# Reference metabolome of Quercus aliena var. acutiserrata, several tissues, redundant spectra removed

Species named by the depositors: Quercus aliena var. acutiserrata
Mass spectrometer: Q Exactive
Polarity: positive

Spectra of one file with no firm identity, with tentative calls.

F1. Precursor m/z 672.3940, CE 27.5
55.0550  7.80 <C4H7+>;
57.0342  3.60;
67.0549  26.81 <C5H7+>;
69.0706  7.20 <C5H9+>;
79.0548  25.20 <C6H7+>;
81.0341  4.80 <C5H5O+>;
81.0704  30.00 <C6H9+>;
83.0497  5.50 <C5H7O+>;
83.0861  7.40 <C6H11+>;
91.0547  18.51 <C7H7+>;
93.0703  29.49 <C7H9+>;
95.0495  6.10 <C6H7O+>;
95.0859  10.70 <C7H11+>;
97.0651  3.10;
105.0701  11.60 <C8H9+>;
107.0857  13.60 <C8H11+>;
109.0648  3.00;
109.1015  3.10;
117.0700  5.00 <C9H9+>;
119.0855  8.00 <C9H11+>;
121.1012  5.50 <C9H13+>;
129.0699  5.50 <C10H9+>;
131.0858  4.00 <C10H11+>;
133.1013  7.10 <C10H13+>;
135.1165  3.60;
145.1009  3.30;
147.1166  9.80 <C11H15+>;
149.1323  4.60 <C11H17+>;
159.1164  3.00;
171.1166  7.60 <C13H15+>;
195.1376  3.20;
207.1377  6.70 <C13H19O2+>;
269.1742  18.30 <C15H25O4+>;
281.1741  17.90 <C16H25O4+>;
475.3048  100.00 <C28H43O6+>;
476.3103  3.10
What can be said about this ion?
Ion C34H58NO12+, likely [M+NH4]+ of C34H54O12; structure open.

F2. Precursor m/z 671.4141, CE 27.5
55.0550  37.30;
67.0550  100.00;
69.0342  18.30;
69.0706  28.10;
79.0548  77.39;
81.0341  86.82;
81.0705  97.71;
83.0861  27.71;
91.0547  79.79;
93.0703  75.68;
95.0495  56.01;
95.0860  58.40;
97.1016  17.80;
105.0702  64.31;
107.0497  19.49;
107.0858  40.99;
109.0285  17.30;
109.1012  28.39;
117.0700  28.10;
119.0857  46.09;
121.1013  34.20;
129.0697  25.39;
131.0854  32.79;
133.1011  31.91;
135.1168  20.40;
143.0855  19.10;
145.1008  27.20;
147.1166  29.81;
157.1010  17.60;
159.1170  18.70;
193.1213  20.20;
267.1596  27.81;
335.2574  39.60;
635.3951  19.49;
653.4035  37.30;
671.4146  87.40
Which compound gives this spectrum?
Losses from the precursor: H2O to 653.4035, 2 H2O to 635.3951. Low-mass fragments fit 159.1170 C12H15+, 157.1010 C12H13+, 147.1166 C11H15+, 145.1008 C11H13+, 143.0855 C11H11+, 135.1168 C10H15+, 133.1011 C10H13+, 131.0854 C10H11+, 129.0697 C10H9+, 121.1013 C9H13+, 119.0857 C9H11+, 117.0700 C9H9+, 109.1012 C8H13+, 109.0285 C6H5O2+, 107.0858 C8H11+, 107.0497 C7H7O+, 105.0702 C8H9+, 97.1016 C7H13+, 95.0860 C7H11+, 95.0495 C6H7O+, 93.0703 C7H9+, 91.0547 C7H7+, 83.0861 C6H11+, 81.0705 C6H9+, 81.0341 C5H5O+, 79.0548 C6H7+. Possible markers: 91.0547 (benzyl or tropylium). No formula scored well. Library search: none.

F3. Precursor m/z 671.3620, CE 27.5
55.0550  31.59 <C4H7+>;
67.0550  36.79 <C5H7+>;
69.0342  16.70 <C4H5O+>;
69.0706  14.40 <C5H9+>;
79.0548  41.70 <C6H7+>;
81.0341  65.58 <C5H5O+>;
81.0705  43.90 <C6H9+>;
83.0497  22.20 <C5H7O+>;
83.0861  24.80 <C6H11+>;
85.0289  13.50 <C4H5O2+>;
91.0547  36.30 <C7H7+>;
93.0703  36.40 <C7H9+>;
95.0496  31.49 <C6H7O+>;
95.0859  25.61 <C7H11+>;
97.1016  25.10 <C7H13+>;
105.0701  27.59 <C8H9+>;
107.0495  20.40 <C7H7O+>;
107.0858  26.20 <C8H11+>;
109.0651  13.70 <C7H9O+>;
109.1015  22.40 <C8H13+>;
119.0856  21.20 <C9H11+>;
121.0648  13.90 <C8H9O+>;
121.1012  19.40 <C9H13+>;
125.0961  26.00 <C8H13O+>;
131.0856  15.91 <C10H11+>;
133.1012  15.50 <C10H13+>;
147.0440  15.20 <C9H7O2+>;
147.1165  14.40 <C11H15+>;
193.1220  20.20 <C12H17O2+>;
211.1322  18.99 <C12H19O3+>;
267.1589  30.40 <C15H23O4+>;
367.2262  22.40 <C24H31O3+>;
385.2369  31.01 <C24H33O4+>;
459.2735  100.00 <C27H39O6+>;
477.2846  92.82 <C27H41O7+>;
491.3028  20.10
Which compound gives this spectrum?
Ion C34H55O13+, likely [M+H]+ of C34H54O13; structure open.

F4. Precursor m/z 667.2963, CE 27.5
69.0705  48.51 <C5H9+>;
81.0704  6.00 <C6H9+>;
138.0546  7.30 <C7H8NO2+>;
140.0704  100.00 <C7H10NO2+>;
148.0760  7.10 <C9H10NO+>;
152.0703  36.21 <C8H10NO2+>;
166.0861  33.69 <C9H12NO2+>;
239.1179  12.40 <C15H15N2O+>;
251.1174  10.20 <C16H15N2O+>;
265.1329  24.40 <C17H17N2O+>;
267.1131  7.60 <C16H15N2O2+>;
279.1131  17.90 <C17H15N2O2+>;
281.1280  8.20 <C17H17N2O2+>;
287.1386  7.60 <C16H19N2O3+>;
297.1225  13.00;
298.1307  12.50 <C17H18N2O3+•>;
309.1235  18.60 <C18H17N2O3+>;
310.1302  10.50;
311.1376  26.00 <C15H21NO6+•>;
313.1173  10.00;
313.1539  7.20 <C18H21N2O3+>;
337.1178  15.41 <C19H17N2O4+>;
338.1258  9.80;
339.1337  22.09 <C19H19N2O4+>;
371.1590  6.10;
401.1354  7.00 <C20H21N2O7+>;
450.2018  51.12 <C25H28N3O5+>;
452.2173  88.72 <C25H30N3O5+>;
464.1809  8.20 <C25H26N3O6+>;
478.1965  95.21 <C26H28N3O6+>;
496.2070  17.30 <C26H30N3O7+>;
510.2228  84.42 <C27H32N3O7+>;
599.2431  7.00;
617.2588  26.10;
635.2697  84.28 <C33H39N4O9+ loss of CH4O>;
667.3037  12.90 <C34H43N4O10+ (precursor)>
Best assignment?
Tentatively COC(=O)C1C(=O)C2=C(C)C(CC3NC(=O)C(C)=C3CCO)=NC2C1c1[nH]c(CC2NC(=O)C(C(O)CO)=C2C)c(C)c1CCC(=O)O or a related isomer (C34H42N4O10, [M+H]+). Likely class: Tetrapyrroles and derivatives.
Candidates for C34H42N4O10 [M+H]+, with the chance of each: COC(=O)C1C(=O)C2=C(C)C(CC3NC(=O)C(C)=C3CCO)=NC2C1c1[nH]c(CC2NC(=O)C(C(O)CO)=C2C)c(C)c1CCC(=O)O (28%); none of these (72%)

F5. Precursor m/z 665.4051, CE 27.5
67.0549  6.30 <C5H7+>;
81.0704  8.10 <C6H9+>;
89.0389  5.70 <C7H5+>;
91.0545  5.00 <C7H7+>;
93.0703  7.20 <C7H9+>;
95.0859  10.40 <C7H11+>;
105.0702  9.90 <C8H9+>;
107.0857  10.70 <C8H11+>;
109.1013  8.40 <C8H13+>;
117.0335  15.41 <C8H5O+>;
119.0856  12.10 <C9H11+>;
121.1012  7.40 <C9H13+>;
131.0854  4.70 <C10H11+>;
133.1010  9.60 <C10H13+>;
135.1164  4.40 <C10H15+>;
145.0282  42.09 <C9H5O2+>;
145.1009  9.60 <C11H13+>;
147.1166  5.80 <C11H15+>;
149.0596  6.90 <C9H9O2+>;
159.1165  7.90 <C12H15+>;
161.1323  5.20 <C12H17+>;
173.1319  4.50 <C13H17+>;
175.1478  4.90 <C13H19+>;
177.0543  100.00 <C10H9O3+>;
177.1633  4.50 <C13H21+>;
187.1479  11.40 <C14H19+>;
189.1635  9.60 <C14H21+>;
195.0649  10.40 <C10H11O4+>;
201.1635  11.60 <C15H21+>;
203.1791  4.50 <C15H23+>;
213.1634  4.00 <C16H21+>;
215.1791  7.20 <C16H23+>;
219.1741  6.00 <C15H23O+>;
407.3302  11.10 <C29H43O+>;
435.3240  4.40;
453.3357  11.80 <C30H45O3+>
What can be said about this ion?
Ion C40H57O8+, likely [M+H]+ of C40H56O8; structure open. Likely class: Prenol lipids.
Candidates for C40H56O8 [M+H]+, with the chance of each: 3-O-trans-Feruloyleuscaphic acid, COc1cc(C=CC(=O)OC2C(O)CC3(C)C(CCC4(C)C3CC=C3C5C(C(=O)O)(CCC(C)C5(C)O)CCC34C)C2(C)C)ccc1O (14%); COc1cc(C=CC(=O)OCC2(C)C(O)C(O)CC3(C)C2CCC2(C)C3CC=C3C4CC(C)(C)CCC4(C(=O)O)CCC32C)ccc1O (in silico) (3%); none of these (83%)

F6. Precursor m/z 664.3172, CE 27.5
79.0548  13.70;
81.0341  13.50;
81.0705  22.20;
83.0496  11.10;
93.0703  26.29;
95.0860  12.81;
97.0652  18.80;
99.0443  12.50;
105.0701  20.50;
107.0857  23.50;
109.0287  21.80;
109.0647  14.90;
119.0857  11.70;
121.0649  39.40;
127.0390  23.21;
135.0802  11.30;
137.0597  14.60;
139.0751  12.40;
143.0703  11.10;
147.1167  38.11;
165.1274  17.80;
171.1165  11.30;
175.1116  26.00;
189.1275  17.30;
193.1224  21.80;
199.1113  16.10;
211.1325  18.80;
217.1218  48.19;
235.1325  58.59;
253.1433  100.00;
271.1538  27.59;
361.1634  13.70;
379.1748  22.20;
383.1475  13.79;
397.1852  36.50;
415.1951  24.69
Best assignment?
Ranked ion formulas (unconfirmed): C30H50NO15+, score 0.78. If right, neutral C30H46O15, [M+NH4]+. Assuming C30H50NO15+: main product ions: 397.1852 C20H29O8+, 379.1748 C20H27O7+, 271.1538 C14H23O5+, 253.1433 C14H21O4+, 235.1325 C14H19O3+, 217.1218 C14H17O2+, 211.1325 C12H19O3+, 199.1113 C14H15O+, 193.1224 C12H17O2+, 189.1275 C13H17O+, 175.1116 C12H15O+, 171.1165 C13H15+, 165.1274 C11H17O+, 147.1167 C11H15+, 143.0703 C7H11O3+, 139.0751 C8H11O2+, 137.0597 C8H9O2+, 135.0802 C9H11O+, 127.0390 C6H7O3+, 121.0649 C8H9O+, 119.0857 C9H11+, 109.0647 C7H9O+, 109.0287 C6H5O2+, 107.0857 C8H11+, 105.0701 C8H9+, 99.0443 C5H7O2+, 97.0652 C6H9O+, 95.0860 C7H11+, 93.0703 C7H9+, 83.0496 C5H7O+, 81.0705 C6H9+, 81.0341 C5H5O+, 79.0548 C6H7+. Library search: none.

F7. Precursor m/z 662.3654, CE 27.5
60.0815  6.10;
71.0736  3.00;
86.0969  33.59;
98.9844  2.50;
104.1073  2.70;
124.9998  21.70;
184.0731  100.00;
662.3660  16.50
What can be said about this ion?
Low-mass fragments fit 86.0969 C5H12N+. Ranked ion formulas (unconfirmed): C32H57NO11P+, score 0.36; C37H53NNaO8+, score 0.24. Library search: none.

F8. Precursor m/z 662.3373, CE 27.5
79.0548  14.00 <C6H7+>;
81.0340  16.50 <C5H5O+>;
81.0705  25.81 <C6H9+>;
83.0496  11.50 <C5H7O+>;
93.0703  30.91 <C7H9+>;
95.0860  14.20 <C7H11+>;
97.0651  18.99 <C6H9O+>;
105.0702  22.00 <C8H9+>;
107.0494  12.30 <C7H7O+>;
107.0859  21.90 <C8H11+>;
109.0286  24.90 <C6H5O2+>;
109.0650  17.00 <C7H9O+>;
119.0856  18.80 <C9H11+>;
121.0649  34.40 <C8H9O+>;
127.0391  27.49 <C6H7O3+>;
133.1013  11.80 <C10H13+>;
135.0804  17.20 <C9H11O+>;
139.0752  12.70 <C8H11O2+>;
147.1167  36.69 <C11H15+>;
157.1010  11.60 <C12H13+>;
165.1276  19.40 <C11H17O+>;
167.0702  24.90 <C9H11O3+>;
171.1165  13.79 <C13H15+>;
175.1116  23.80 <C12H15O+>;
189.1271  16.10 <C13H17O+>;
193.1223  19.80 <C12H17O2+>;
199.1119  15.20 <C14H15O+>;
211.1328  15.00 <C12H19O3+>;
213.1119  22.60 <C11H17O4+>;
217.1221  50.39 <C14H17O2+>;
235.1326  61.72 <C14H19O3+>;
253.1432  100.00 <C14H21O4+>;
271.1537  18.60 <C14H23O5+>;
379.1748  21.59 <C20H27O7+>;
397.1853  28.39 <C20H29O8+>;
415.1953  13.79 <C20H31O9+>
Which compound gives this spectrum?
Tentative composition C31H52NO14+.

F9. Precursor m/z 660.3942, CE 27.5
55.0550  5.90 <C4H7+>;
57.0343  4.60 <C3H5O+>;
61.0292  2.70;
67.0549  27.91 <C5H7+>;
69.0706  8.60 <C5H9+>;
71.0498  2.80;
79.0548  17.50 <C6H7+>;
81.0342  2.70;
81.0705  35.79 <C6H9+>;
83.0497  3.10;
83.0861  8.00 <C6H11+>;
85.0290  2.90;
91.0547  11.10 <C7H7+>;
93.0703  27.00 <C7H9+>;
95.0496  3.10;
95.0860  11.10 <C7H11+>;
97.0652  4.70 <C6H9O+>;
105.0702  6.20 <C8H9+>;
107.0858  15.10 <C8H11+>;
109.1015  3.50;
111.0808  3.60;
117.0699  6.00 <C9H9+>;
119.0855  3.50;
121.1013  7.90 <C9H13+>;
131.0856  8.00 <C10H11+>;
133.1012  9.00 <C10H13+>;
135.1167  5.30 <C10H15+>;
149.1324  13.20 <C11H17+>;
159.1167  5.90 <C12H15+>;
184.0730  3.80;
195.1377  7.60 <C12H19O2+>;
269.1744  27.49 <C15H25O4+>;
445.2945  12.50;
463.3050  100.00 <C27H43O6+>;
464.3084  6.20;
607.3466  3.70
Identity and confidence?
Ion C33H58NO12+, likely [M+NH4]+ of C33H54O12; structure open.

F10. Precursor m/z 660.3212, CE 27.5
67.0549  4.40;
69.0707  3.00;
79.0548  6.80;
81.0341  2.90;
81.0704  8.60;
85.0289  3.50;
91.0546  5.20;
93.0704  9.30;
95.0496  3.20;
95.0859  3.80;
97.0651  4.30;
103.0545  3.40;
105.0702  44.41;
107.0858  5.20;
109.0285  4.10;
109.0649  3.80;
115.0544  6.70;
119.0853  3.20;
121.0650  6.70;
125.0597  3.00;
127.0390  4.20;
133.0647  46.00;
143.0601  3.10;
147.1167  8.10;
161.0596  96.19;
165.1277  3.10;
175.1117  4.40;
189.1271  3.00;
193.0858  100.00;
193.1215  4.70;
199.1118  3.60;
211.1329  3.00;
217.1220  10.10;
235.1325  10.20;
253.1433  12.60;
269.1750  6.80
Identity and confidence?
Ranked ion formulas (unconfirmed): C31H50NO14+, score 0.78. If right, neutral C31H46O14, [M+NH4]+. Assuming C31H50NO14+: assigned ions: 269.1750 C15H25O4+, 253.1433 C14H21O4+, 235.1325 C14H19O3+, 217.1220 C14H17O2+, 193.0858 C11H13O3+, 175.1117 C12H15O+, 161.0596 C10H9O2+, 147.1167 C11H15+, 133.0647 C9H9O+, 127.0390 C6H7O3+, 121.0650 C8H9O+, 115.0544 C9H7+, 109.0285 C6H5O2+, 107.0858 C8H11+, 105.0702 C8H9+, 97.0651 C6H9O+, 93.0704 C7H9+, 91.0546 C7H7+, 81.0704 C6H9+, 79.0548 C6H7+, 67.0549 C5H7+. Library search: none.

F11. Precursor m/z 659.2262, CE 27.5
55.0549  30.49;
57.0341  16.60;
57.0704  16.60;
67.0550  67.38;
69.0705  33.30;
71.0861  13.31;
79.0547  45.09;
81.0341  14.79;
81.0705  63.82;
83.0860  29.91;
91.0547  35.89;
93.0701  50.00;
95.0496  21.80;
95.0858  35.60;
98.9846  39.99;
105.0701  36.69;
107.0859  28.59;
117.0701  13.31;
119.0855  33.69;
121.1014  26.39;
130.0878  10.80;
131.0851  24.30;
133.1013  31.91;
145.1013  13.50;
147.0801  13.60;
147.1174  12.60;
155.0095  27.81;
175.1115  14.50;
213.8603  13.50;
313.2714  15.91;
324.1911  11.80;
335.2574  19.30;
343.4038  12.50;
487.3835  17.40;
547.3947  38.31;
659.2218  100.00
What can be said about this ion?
Low-mass fragments fit 147.1174 C11H15+, 145.1013 C11H13+, 133.1013 C10H13+, 131.0851 C10H11+, 121.1014 C9H13+, 119.0855 C9H11+, 117.0701 C9H9+, 107.0859 C8H11+, 105.0701 C8H9+, 95.0858 C7H11+, 95.0496 C6H7O+, 93.0701 C7H9+, 91.0547 C7H7+, 83.0860 C6H11+, 81.0705 C6H9+, 81.0341 C5H5O+, 79.0547 C6H7+, 71.0861 C5H11+, 57.0704 C4H9+, 57.0341 C3H5O+. Possible markers: 91.0547 (benzyl or tropylium). No formula scored well. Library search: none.

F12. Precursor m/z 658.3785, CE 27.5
55.0550  7.50 <C4H7+>;
57.0343  10.60 <C3H5O+>;
67.0550  31.59 <C5H7+>;
69.0706  9.60 <C5H9+>;
79.0548  18.10 <C6H7+>;
81.0341  42.50 <C5H5O+>;
81.0705  35.50 <C6H9+>;
83.0498  5.10 <C5H7O+>;
83.0861  15.10 <C6H11+>;
91.0547  15.10 <C7H7+>;
93.0703  24.60 <C7H9+>;
95.0496  15.91 <C6H7O+>;
95.0859  10.90 <C7H11+>;
97.0653  4.90 <C6H9O+>;
105.0702  10.10 <C8H9+>;
107.0494  3.90;
107.0858  16.00 <C8H11+>;
111.0807  8.40 <C7H11O+>;
117.0700  3.90;
119.0857  7.40 <C9H11+>;
121.1013  10.10 <C9H13+>;
129.0702  4.60 <C10H9+>;
131.0855  8.10 <C10H11+>;
133.1012  6.40 <C10H13+>;
135.1171  4.10 <C10H15+>;
147.1167  5.20 <C11H15+>;
149.0963  4.20 <C10H13O+>;
149.1324  15.20 <C11H17+>;
157.1011  5.00 <C12H13+>;
159.1167  6.50 <C12H15+>;
175.1112  4.80 <C12H15O+>;
193.1224  11.80 <C12H17O2+>;
267.1588  52.10 <C15H23O4+>;
269.1746  56.10 <C15H25O4+>;
435.2740  4.40 <C25H39O6+>;
461.2893  100.00 <C27H41O6+>
Which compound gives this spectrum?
A weak lead: MGDG 24:5;O2, C33H52O12, [M+NH4]+.

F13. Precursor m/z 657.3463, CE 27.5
55.0550  22.20 <C4H7+>;
57.0343  16.20 <C3H5O+>;
67.0549  35.11 <C5H7+>;
69.0341  15.70 <C4H5O+>;
79.0548  33.79 <C6H7+>;
81.0341  100.00 <C5H5O+>;
81.0704  43.41 <C6H9+>;
83.0497  34.01 <C5H7O+>;
83.0861  28.71 <C6H11+>;
85.0290  28.49 <C4H5O2+>;
91.0546  44.80 <C7H7+>;
93.0703  26.61 <C7H9+>;
95.0495  32.50 <C6H7O+>;
95.0858  16.80 <C7H11+>;
97.0288  20.70 <C5H5O2+>;
105.0701  35.40 <C8H9+>;
107.0859  16.70 <C8H11+>;
109.0285  13.00 <C6H5O2+>;
111.0443  11.80 <C6H7O2+>;
111.0807  14.40 <C7H11O+>;
119.0857  29.59 <C9H11+>;
121.1013  14.79 <C9H13+>;
129.0697  15.20 <C10H9+>;
131.0855  17.10 <C10H11+>;
133.1012  15.91 <C10H13+>;
147.1166  24.00 <C11H15+>;
157.1010  19.49 <C12H13+>;
175.1116  23.10 <C12H15O+>;
193.1222  57.81 <C12H17O2+>;
211.1326  87.40 <C12H19O3+>;
267.1587  30.49 <C15H23O4+>;
285.1689  34.11;
459.2725  25.29;
477.2832  27.81;
495.2945  33.30 <C27H43O8+>;
639.3356  29.00
What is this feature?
Ion C33H53O13+, likely [M+H]+ of C33H52O13; structure open.

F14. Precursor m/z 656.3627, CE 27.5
55.0550  17.50 <C4H7+>;
67.0550  14.79 <C5H7+>;
69.0706  4.50 <C5H9+>;
79.0548  14.40 <C6H7+>;
81.0705  13.70 <C6H9+>;
83.0861  10.80 <C6H11+>;
91.0547  14.00 <C7H7+>;
93.0703  9.50 <C7H9+>;
95.0860  5.30 <C7H11+>;
97.1016  20.40 <C7H13+>;
103.0545  7.80 <C8H7+>;
105.0702  12.60 <C8H9+>;
107.0858  9.60 <C8H11+>;
109.1014  4.00 <C8H13+>;
117.0701  22.40 <C9H9+>;
119.0856  6.70 <C9H11+>;
125.0961  16.30 <C8H13O+>;
129.0698  10.20 <C10H9+>;
131.0855  15.80 <C10H11+>;
135.0804  4.50 <C9H11O+>;
141.0695  4.30 <C11H9+>;
143.0855  5.40 <C11H11+>;
145.0646  5.10 <C10H9O+>;
145.1011  5.80 <C11H13+>;
155.0854  6.10 <C12H11+>;
169.1012  4.90 <C13H13+>;
187.1483  4.60 <C14H19+>;
189.1121  7.00 <C9H17O4+>;
197.1324  6.90 <C15H17+>;
215.1429  24.60 <C15H19O+>;
227.1271  12.50 <C12H19O4+>;
367.2262  8.30;
385.2380  5.60 <C24H33O4+>;
441.2632  44.80;
459.2736  100.00 <C27H39O6+>;
477.2840  12.10 <C27H41O7+>
Best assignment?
Ion C33H54NO12+, likely [M+NH4]+ of C33H50O12; structure open.

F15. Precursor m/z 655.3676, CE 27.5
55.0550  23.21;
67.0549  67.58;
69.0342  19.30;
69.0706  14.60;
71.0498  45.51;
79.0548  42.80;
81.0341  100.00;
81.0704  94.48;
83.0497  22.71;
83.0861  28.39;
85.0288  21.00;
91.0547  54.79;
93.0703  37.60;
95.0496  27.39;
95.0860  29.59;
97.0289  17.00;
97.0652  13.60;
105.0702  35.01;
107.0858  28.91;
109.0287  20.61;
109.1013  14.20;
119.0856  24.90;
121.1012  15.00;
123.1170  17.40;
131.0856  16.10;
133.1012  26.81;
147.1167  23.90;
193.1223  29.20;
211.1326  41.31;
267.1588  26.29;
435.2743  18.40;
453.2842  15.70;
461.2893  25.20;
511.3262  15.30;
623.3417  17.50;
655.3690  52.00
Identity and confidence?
Losses from the precursor: CH4O to 623.3417. Low-mass fragments fit 147.1167 C11H15+, 133.1012 C10H13+, 131.0856 C10H11+, 123.1170 C9H15+, 121.1012 C9H13+, 119.0856 C9H11+, 109.1013 C8H13+, 109.0287 C6H5O2+, 107.0858 C8H11+, 105.0702 C8H9+, 97.0652 C6H9O+, 97.0289 C5H5O2+, 95.0860 C7H11+, 95.0496 C6H7O+, 93.0703 C7H9+, 91.0547 C7H7+, 85.0288 C4H5O2+, 83.0861 C6H11+, 83.0497 C5H7O+, 81.0704 C6H9+, 81.0341 C5H5O+, 79.0548 C6H7+. Possible markers: 91.0547 (benzyl or tropylium). No formula scored well. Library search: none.

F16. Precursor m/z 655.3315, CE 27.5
55.0187  14.40 <C3H3O+>;
55.0550  25.39 <C4H7+>;
57.0343  18.01 <C3H5O+>;
67.0549  51.22 <C5H7+>;
69.0342  29.91 <C4H5O+>;
69.0705  15.60 <C5H9+>;
79.0549  37.50 <C6H7+>;
81.0341  100.00 <C5H5O+>;
81.0704  51.32 <C6H9+>;
83.0498  23.21 <C5H7O+>;
83.0860  23.30 <C6H11+>;
85.0289  24.90 <C4H5O2+>;
91.0547  45.09 <C7H7+>;
93.0703  34.91 <C7H9+>;
95.0496  33.40 <C6H7O+>;
95.0859  26.29 <C7H11+>;
97.0288  33.59 <C5H5O2+>;
105.0702  30.91 <C8H9+>;
107.0494  15.60 <C7H7O+>;
107.0858  22.71 <C8H11+>;
109.0287  15.30 <C6H5O2+>;
109.1014  23.00 <C8H13+>;
111.0443  14.20 <C6H7O2+>;
119.0857  28.10 <C9H11+>;
121.1012  21.20 <C9H13+>;
131.0856  16.39 <C10H11+>;
133.1010  14.20 <C10H13+>;
137.0597  17.70 <C8H9O2+>;
147.1167  21.59 <C11H15+>;
163.1117  12.70 <C11H15O+>;
175.1115  15.30 <C12H15O+>;
193.1222  38.31 <C12H17O2+>;
211.1326  44.19 <C12H19O3+>;
227.1269  12.20;
267.1587  18.01 <C15H23O4+>;
655.3309  25.39 <C33H51O13+ (precursor)>
What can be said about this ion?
Tentative composition C33H51O13+.
